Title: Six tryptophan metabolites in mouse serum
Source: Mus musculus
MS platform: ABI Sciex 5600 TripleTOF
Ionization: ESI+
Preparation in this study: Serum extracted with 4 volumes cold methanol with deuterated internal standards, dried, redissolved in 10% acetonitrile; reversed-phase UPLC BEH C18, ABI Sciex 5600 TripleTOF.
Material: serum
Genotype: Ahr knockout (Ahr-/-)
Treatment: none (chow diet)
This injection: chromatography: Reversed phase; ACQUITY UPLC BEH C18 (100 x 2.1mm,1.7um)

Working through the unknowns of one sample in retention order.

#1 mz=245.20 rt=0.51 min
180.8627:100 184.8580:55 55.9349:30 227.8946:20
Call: Likely inorganic or metal-containing ion. This scan alone may not settle the call. Confidence 0.78.

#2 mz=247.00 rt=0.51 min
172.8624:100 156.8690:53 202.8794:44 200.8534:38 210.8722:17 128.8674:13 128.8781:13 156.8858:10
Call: Likely inorganic or metal-containing ion. This scan alone may not settle the call. Confidence 0.78.

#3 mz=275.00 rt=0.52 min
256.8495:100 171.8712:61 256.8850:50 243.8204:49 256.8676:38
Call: Likely inorganic or metal-containing ion. Confidence 0.80.

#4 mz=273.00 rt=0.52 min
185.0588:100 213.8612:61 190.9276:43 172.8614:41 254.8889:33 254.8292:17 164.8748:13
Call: Likely inorganic or metal-containing ion. This scan alone may not settle the call. Confidence 0.78.

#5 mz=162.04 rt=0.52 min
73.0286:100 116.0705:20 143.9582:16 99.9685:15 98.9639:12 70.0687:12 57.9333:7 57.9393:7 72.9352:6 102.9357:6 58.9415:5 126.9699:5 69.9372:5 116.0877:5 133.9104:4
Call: Fragments with one fitting formula: 73.0286 C3H5O2+.

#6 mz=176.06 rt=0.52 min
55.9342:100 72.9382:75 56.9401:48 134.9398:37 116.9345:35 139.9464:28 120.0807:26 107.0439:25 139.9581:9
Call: Likely inorganic or metal-containing ion. This scan alone may not settle the call. Confidence 0.78.

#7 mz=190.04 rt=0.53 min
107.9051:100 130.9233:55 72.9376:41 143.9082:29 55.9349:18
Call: Likely inorganic or metal-containing ion. This scan alone may not settle the call. Confidence 0.78.

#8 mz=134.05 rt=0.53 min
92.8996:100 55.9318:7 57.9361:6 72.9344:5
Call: Likely inorganic or metal-containing ion. Confidence 0.80.

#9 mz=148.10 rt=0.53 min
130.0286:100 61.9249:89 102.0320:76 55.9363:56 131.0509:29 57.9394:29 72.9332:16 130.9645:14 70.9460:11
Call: Likely inorganic or metal-containing ion. This scan alone may not settle the call. Confidence 0.78.

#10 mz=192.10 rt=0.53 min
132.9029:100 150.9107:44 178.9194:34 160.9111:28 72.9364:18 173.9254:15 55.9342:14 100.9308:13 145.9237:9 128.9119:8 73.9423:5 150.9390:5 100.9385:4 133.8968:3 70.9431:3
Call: Likely inorganic or metal-containing ion. Confidence 0.80.

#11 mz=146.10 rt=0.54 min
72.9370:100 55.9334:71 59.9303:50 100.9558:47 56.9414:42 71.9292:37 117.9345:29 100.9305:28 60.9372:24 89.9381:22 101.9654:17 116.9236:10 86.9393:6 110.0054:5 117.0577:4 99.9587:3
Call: Likely inorganic or metal-containing ion. Confidence 0.80.

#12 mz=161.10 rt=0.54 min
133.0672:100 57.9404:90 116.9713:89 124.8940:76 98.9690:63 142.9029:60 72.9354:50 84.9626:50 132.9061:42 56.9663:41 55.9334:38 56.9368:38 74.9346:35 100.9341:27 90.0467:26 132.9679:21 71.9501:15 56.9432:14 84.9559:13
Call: Likely inorganic or metal-containing ion. This scan alone may not settle the call. Confidence 0.78. The spectrum may be mixed.

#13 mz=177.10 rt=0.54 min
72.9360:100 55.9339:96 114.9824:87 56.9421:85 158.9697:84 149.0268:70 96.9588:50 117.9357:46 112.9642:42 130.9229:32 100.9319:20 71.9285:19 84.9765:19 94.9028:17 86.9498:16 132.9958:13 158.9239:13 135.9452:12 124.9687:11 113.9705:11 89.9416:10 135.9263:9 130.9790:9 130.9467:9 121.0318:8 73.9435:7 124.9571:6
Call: Likely inorganic or metal-containing ion. Confidence 0.80.

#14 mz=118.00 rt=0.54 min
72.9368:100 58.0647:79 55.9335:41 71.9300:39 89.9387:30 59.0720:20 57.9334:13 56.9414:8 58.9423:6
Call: Likely inorganic or metal-containing ion. Confidence 0.80.

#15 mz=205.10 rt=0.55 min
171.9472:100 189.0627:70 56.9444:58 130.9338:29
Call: Likely inorganic or metal-containing ion. This scan alone may not settle the call. Confidence 0.78. The spectrum may be mixed.

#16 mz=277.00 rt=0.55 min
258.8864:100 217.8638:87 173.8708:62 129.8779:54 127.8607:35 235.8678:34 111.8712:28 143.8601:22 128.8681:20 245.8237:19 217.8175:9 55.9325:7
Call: Likely inorganic or metal-containing ion. Confidence 0.80.
